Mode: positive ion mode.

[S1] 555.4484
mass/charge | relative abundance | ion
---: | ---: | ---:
84.0808 | 233 | C5H10N+
98.0964 | 153 | C6H12N+
112.1120 | 411 | C7H14N+
115.1229 | 115 | C6H15N2+
129.1385 | 130 | C7H17N2+
132.1495 | 64 | C6H18N3+
186.1963 | 149 | C10H24N3+
203.2229 | 148 | C10H27N4+
306.2418 | 32 | C19H32NO2+
320.2600 | 20 | C20H34NO2+
338.2685 | 45 | C20H36NO3+
346.2723 | 23 | 
364.2845 | 86 | C22H38NO3+
395.3259 | 48 | C23H43N2O3+
426.3688 | 42 | C24H48N3O3+
473.3335 | 29 | 
481.3624 | 34 | C27H49N2O5+
484.3741 | 52 | C26H50N3O5+
495.4265 | 68 | C28H55N4O3+
537.4341 | 27 | C30H57N4O4+
538.4217 | 44 | C30H56N3O5+
555.4474 | 999 | C30H59N4O5+ precursor
-> C30H59N4O5+; most likely C30H58N4O5 as [M+H]+. No structure assigned. RT 2.5 min.

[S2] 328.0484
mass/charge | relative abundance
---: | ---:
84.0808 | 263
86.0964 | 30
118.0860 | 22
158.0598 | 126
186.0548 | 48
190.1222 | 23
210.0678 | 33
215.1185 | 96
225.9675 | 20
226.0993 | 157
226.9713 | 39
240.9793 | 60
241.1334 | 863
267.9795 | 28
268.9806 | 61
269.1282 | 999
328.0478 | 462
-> Composition C13H17Cl2NNaO3+; not identified further. Another ion of the same compound would help confirm this. RT 2.7 min.

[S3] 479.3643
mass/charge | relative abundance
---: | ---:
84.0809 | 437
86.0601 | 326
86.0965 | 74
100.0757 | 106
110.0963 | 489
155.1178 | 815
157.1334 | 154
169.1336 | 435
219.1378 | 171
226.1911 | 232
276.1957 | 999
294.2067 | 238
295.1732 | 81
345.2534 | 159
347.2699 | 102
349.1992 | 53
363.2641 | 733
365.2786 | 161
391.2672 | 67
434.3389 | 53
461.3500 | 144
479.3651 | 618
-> Low-mass fragments fit 110.0963 C7H12N+, 86.0965 C5H12N+, 86.0601 C4H8NO+, 84.0809 C5H10N+. RT 2.7 min.

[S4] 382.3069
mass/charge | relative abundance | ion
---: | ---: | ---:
84.0808 | 160 | C5H10N+
98.0962 | 55 | C6H12N+
112.1122 | 229 | C7H14N+
119.0852 | 65 | C9H11+
129.1386 | 67 | C7H17N2+
191.1426 | 75 | C13H19O+
203.1435 | 86 | C14H19O+
212.1184 | 210 | 
218.1540 | 88 | 
219.1379 | 240 | 
246.0259 | 60 | 
260.2017 | 55 | 
276.1942 | 96 | 
290.1806 | 60 | 
290.2114 | 162 | C18H28NO2+
308.1859 | 78 | 
346.2862 | 84 | C21H36N3O+
347.2696 | 169 | C21H35N2O2+
364.1666 | 65 | 
364.2556 | 61 | 
364.2961 | 536 | C21H38N3O2+
382.3070 | 999 | C21H40N3O3+ precursor
-> Best ion formula, uncertain: C21H40N3O3+. RT 2.7 min.

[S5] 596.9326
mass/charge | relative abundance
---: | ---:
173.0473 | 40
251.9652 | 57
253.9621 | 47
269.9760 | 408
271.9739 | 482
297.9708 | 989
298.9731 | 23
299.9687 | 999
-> Reads as inorganic or metal-containing ion. RT 2.8 min.

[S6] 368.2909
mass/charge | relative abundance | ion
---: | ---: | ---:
96.0807 | 27 | 
113.1072 | 67 | C6H13N2+
132.1493 | 31 | 
191.1428 | 91 | C13H19O+
219.1379 | 234 | 
260.2006 | 31 | 
276.1956 | 965 | C17H26NO2+
294.2064 | 50 | C17H28NO3+
303.2431 | 58 | C19H31N2O+
332.2696 | 100 | C20H34N3O+
333.2533 | 92 | C20H33N2O2+
350.2799 | 469 | C20H36N3O2+
368.2906 | 999 | C20H38N3O3+ precursor
-> C20H38N3O3+; most likely C20H37N3O3 as [M+H]+. No structure assigned. RT 2.6 min.

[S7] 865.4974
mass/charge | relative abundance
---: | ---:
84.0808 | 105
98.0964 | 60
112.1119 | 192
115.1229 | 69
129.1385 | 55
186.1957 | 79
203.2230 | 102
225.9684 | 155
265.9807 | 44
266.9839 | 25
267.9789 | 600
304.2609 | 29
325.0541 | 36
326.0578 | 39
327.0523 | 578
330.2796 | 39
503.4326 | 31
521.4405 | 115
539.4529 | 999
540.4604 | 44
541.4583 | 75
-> Low-mass fragments fit 129.1385 C7H17N2+, 115.1229 C6H15N2+, 112.1119 C7H14N+, 98.0964 C6H12N+, 84.0808 C5H10N+. RT 2.8 min.

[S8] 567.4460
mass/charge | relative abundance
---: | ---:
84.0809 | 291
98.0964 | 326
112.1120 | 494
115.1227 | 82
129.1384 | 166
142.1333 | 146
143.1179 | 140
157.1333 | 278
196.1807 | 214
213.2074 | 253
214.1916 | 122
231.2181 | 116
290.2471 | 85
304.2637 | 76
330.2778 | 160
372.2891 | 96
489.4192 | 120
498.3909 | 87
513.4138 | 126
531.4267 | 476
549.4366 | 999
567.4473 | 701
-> Neutral losses: H2O to 549.4366, 2 H2O to 531.4267, 3 H2O to 513.4138. Low-mass fragments fit 142.1333 C7H16N3+, 129.1384 C7H17N2+, 115.1227 C6H15N2+, 112.1120 C7H14N+, 98.0964 C6H12N+, 84.0809 C5H10N+. Tentative formulas, best first: C31H59N4O5+ 0.38. RT 2.8 min.

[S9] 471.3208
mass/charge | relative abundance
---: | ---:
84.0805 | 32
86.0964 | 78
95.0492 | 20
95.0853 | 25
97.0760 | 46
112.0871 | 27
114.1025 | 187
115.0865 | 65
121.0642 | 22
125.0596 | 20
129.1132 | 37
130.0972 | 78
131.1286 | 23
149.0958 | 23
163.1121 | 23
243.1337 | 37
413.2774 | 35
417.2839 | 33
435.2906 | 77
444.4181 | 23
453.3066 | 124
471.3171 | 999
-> Low-mass fragments fit 163.1121 C11H15O+, 131.1286 C5H15N4+, 130.0972 C5H12N3O+, 129.1132 C5H13N4+, 115.0865 C5H11N2O+, 97.0760 C5H9N2+, 95.0853 C7H11+, 86.0964 C5H12N+, 84.0805 C5H10N+. RT 2.6 min.

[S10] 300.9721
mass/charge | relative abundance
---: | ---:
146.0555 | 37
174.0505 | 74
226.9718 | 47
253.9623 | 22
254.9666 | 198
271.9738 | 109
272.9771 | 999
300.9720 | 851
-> Reads as inorganic or metal-containing ion. RT 2.8 min.

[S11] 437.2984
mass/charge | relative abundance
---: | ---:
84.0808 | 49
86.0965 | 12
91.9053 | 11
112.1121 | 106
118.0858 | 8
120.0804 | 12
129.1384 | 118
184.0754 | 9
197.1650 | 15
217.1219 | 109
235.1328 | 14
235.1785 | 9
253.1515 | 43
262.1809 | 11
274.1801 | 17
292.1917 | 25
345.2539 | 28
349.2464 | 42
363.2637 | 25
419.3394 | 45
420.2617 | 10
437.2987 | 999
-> Low-mass fragments fit 129.1384 C7H17N2+, 120.0804 C8H10N+, 118.0858 C5H12NO2+, 112.1121 C7H14N+, 86.0965 C5H12N+, 84.0808 C5H10N+. RT 2.6 min.

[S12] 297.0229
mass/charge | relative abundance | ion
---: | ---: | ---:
88.0393 | 437 | C3H6NO2+
117.0572 | 73 | 
130.0650 | 41 | C9H8N+ indolylmethyl (quinolinium)
131.0727 | 81 | 
143.0728 | 80 | 
159.0678 | 46 | 
195.9754 | 56 | C8H7BrN+ (*c1c[nH]c2ccc(Br)cc12)
209.9911 | 999 | C9H9BrN+ (*Cc1c[nH]c2ccc(Br)cc12)
223.9705 | 556 | C9H7BrNO+
232.9277 | 34 | 
237.9683 | 130 | 
237.9874 | 25 | 
250.9384 | 28 | 
251.0177 | 39 | 
265.9810 | 831 | C11H9BrNO2+
297.0236 | 127 | C12H14BrN2O2+ precursor
-> [M+H]+ of C12H13BrN2O2, probably 5-bromo-N-methyl-l-tryptophan, CNC(Cc1c[nH]c2ccc(Br)cc12)C(=O)O. RT 2.6 min.
Possible structures for C12H13BrN2O2 [M+H]+ (probability): 5-bromo-N-methyl-l-tryptophan, CNC(Cc1c[nH]c2ccc(Br)cc12)C(=O)O (80%) | other (20%)

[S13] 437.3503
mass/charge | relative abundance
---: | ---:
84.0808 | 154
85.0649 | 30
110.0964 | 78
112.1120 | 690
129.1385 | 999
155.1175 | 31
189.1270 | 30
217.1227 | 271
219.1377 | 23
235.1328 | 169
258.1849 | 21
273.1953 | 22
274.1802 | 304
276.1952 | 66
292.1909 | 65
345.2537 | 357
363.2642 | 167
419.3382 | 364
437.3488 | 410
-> Neutral losses: H2O to 419.3382. Low-mass fragments fit 129.1385 C7H17N2+, 112.1120 C7H14N+, 110.0964 C7H12N+, 84.0808 C5H10N+. Tentative formulas, best first: C24H45N4O3+ 0.49; C27H46N2NaO+ 0.11. RT 2.7 min.

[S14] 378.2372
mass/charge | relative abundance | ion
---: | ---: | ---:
86.0965 | 999 | C5H12N+
91.9034 | 25 | 
120.0807 | 133 | C8H10N+
166.0862 | 81 | C9H12NO2+
185.1647 | 898 | C10H21N2O+
213.1597 | 330 | C11H21N2O2+
233.1653 | 45 | C14H21N2O+
261.1607 | 21 | 
265.1539 | 87 | C14H21N2O3+
314.0133 | 22 | 
360.2280 | 20 | 
378.2336 | 22 | 
-> [M+H]+ of C20H31N3O4; a weak lead is Ile-Val-Phe, CCC(C)C(N)C(=O)NC(C(=O)NC(Cc1ccccc1)C(=O)O)C(C)C or something close to it. RT 2.7 min.
Possible structures for C20H31N3O4 [M+H]+ (probability): Ile-Val-Phe, CCC(C)C(N)C(=O)NC(C(=O)NC(Cc1ccccc1)C(=O)O)C(C)C (13%) | Leu-Val-Phe, CC(C)CC(N)C(=O)NC(C(=O)NC(Cc1ccccc1)C(=O)O)C(C)C (10%) | Val-Leu-Phe, CC(C)CC(NC(=O)C(N)C(C)C)C(=O)NC(Cc1ccccc1)C(=O)O (7%) | Val-Ile-Phe, CCC(C)C(NC(=O)C(N)C(C)C)C(=O)NC(Cc1ccccc1)C(=O)O (6%) | other (64%)

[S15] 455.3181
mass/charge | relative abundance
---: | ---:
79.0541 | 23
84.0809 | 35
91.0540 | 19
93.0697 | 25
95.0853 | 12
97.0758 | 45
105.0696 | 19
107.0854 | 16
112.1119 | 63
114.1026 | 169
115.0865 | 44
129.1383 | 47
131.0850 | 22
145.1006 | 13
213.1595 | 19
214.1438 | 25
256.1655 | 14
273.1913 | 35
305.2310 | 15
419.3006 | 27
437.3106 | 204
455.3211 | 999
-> Low-mass fragments fit 145.1006 C11H13+, 131.0850 C10H11+, 129.1383 C7H17N2+, 115.0865 C5H11N2O+, 112.1119 C7H14N+, 107.0854 C8H11+, 105.0696 C8H9+, 97.0758 C5H9N2+, 95.0853 C7H11+, 93.0697 C7H9+, 91.0540 C7H7+, 84.0809 C5H10N+, 79.0541 C6H7+. RT 2.5 min.

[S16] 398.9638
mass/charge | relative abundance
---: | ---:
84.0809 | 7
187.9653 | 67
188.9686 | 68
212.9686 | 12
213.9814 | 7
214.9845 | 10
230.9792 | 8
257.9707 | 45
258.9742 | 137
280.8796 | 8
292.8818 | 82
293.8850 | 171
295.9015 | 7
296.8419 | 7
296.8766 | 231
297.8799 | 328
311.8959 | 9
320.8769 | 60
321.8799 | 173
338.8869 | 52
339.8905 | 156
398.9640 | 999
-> Reads as inorganic or metal-containing ion. RT 2.8 min.

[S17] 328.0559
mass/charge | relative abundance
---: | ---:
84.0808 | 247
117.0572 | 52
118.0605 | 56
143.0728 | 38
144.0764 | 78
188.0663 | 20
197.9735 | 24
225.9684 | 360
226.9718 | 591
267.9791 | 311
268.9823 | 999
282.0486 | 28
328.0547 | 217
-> Reads as inorganic or metal-containing ion. RT 2.8 min.

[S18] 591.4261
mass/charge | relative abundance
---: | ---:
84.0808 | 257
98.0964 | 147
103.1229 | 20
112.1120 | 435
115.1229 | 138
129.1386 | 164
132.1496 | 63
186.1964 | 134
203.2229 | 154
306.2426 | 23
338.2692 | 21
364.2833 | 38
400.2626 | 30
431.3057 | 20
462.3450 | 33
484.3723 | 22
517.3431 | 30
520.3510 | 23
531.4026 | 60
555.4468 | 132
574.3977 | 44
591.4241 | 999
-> Neutral losses: NH3 to 574.3977, HCl to 555.4468, C2H4O2 to 531.4026. Low-mass fragments fit 132.1496 C6H18N3+, 129.1386 C7H17N2+, 115.1229 C6H15N2+, 112.1120 C7H14N+, 98.0964 C6H12N+, 84.0808 C5H10N+. Tentative formulas, best first: C36H55N4O3+ 0.23. RT 2.7 min.

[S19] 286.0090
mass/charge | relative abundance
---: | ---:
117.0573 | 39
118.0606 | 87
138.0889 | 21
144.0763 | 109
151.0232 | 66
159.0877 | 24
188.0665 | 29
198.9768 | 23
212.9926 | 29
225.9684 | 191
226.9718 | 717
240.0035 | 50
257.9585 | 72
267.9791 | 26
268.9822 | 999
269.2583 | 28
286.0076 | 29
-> Neutral losses: NH3 to 268.9822. Tentative formulas, best first: C8H10NNaO7P+ 0.21. RT 2.6 min.

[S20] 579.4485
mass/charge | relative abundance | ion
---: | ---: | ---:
84.0809 | 482 | C5H10N+
86.0601 | 437 | C4H8NO+
98.0964 | 170 | C6H12N+
100.1123 | 53 | C6H14N+
110.0964 | 79 | C7H12N+
112.1121 | 89 | C7H14N+
129.1020 | 78 | C6H13N2O+
155.1178 | 999 | C8H15N2O+
157.1336 | 156 | C8H17N2O+
169.1335 | 70 | C9H17N2O+
200.1755 | 246 | C10H22N3O+
214.1907 | 52 | C11H24N3O+
226.1920 | 105 | C12H24N3O+
330.2802 | 67 | C22H36NO+
362.2688 | 74 | C22H36NO3+
370.2736 | 85 | 
388.2849 | 348 | C24H38NO3+
406.2953 | 191 | C24H40NO4+
517.4454 | 64 | C31H57N4O2+
535.4594 | 60 | C31H59N4O3+
561.4365 | 111 | C32H57N4O4+
579.4478 | 397 | C32H59N4O5+ precursor
-> Best ion formula, uncertain: C32H59N4O5+. RT 2.8 min.

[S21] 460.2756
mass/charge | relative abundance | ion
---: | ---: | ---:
87.0442 | 47 | C4H7O2+
89.0597 | 999 | C4H9O2+ (*CCOCCO)
114.1025 | 39 | 
115.1058 | 25 | 
117.0546 | 227 | C5H9O3+
131.0700 | 28 | 
133.0858 | 762 | C6H13O3+ (*CCOCCOCCO)
161.0809 | 58 | C7H13O4+
177.1121 | 227 | C8H17O4+ (*CCOCCOCCOCCO)
205.1067 | 103 | C9H17O5+
221.1381 | 40 | 
249.1338 | 25 | 
327.2015 | 26 | 
371.2269 | 35 | 
415.2537 | 185 | C18H39O10+
443.2487 | 99 | C19H39O11+
460.2761 | 30 | C19H42NO11+ precursor
-> [M+NH4]+ of C19H38O11, probably COC(=O)COCCOCCOCCOCCOCCOCCOCCOCCO. RT 2.6 min.
Possible structures for C19H38O11 [M+NH4]+ (probability): COC(=O)COCCOCCOCCOCCOCCOCCOCCOCCO (70%) | O=C(O)CCOCCOCCOCCOCCOCCOCCOCCOCCO (5%) | other (25%)

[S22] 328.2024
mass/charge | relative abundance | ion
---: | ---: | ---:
84.0809 | 58 | C5H10N+
112.1122 | 5 | 
158.0600 | 22 | C10H8NO+
186.0549 | 11 | C11H8NO2+
215.1183 | 23 | C13H15N2O+
225.9688 | 6 | 
226.9711 | 7 | 
241.1333 | 174 | C15H17N2O+
268.9823 | 8 | 
269.1282 | 190 | C16H17N2O2+
328.2019 | 999 | C19H26N3O2+ precursor
-> Best ion formula, uncertain: C19H26N3O2+. RT 2.7 min.
Possible structures for C19H25N3O2 [M+H]+ (probability): CCCNC(=O)CN1C(=O)C2CCCC2=Nc2cc(C)c(C)cc21 (20%) | other (80%)

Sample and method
Species: Tunicata
Instrument: Q Exactive
Preparation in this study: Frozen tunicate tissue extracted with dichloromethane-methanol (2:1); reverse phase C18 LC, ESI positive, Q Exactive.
Sample metadata: method: C18 reverse phase, ESI positive, Q Exactive; extract: dichloromethane-methanol (2:1); material: tunicate tissue
Data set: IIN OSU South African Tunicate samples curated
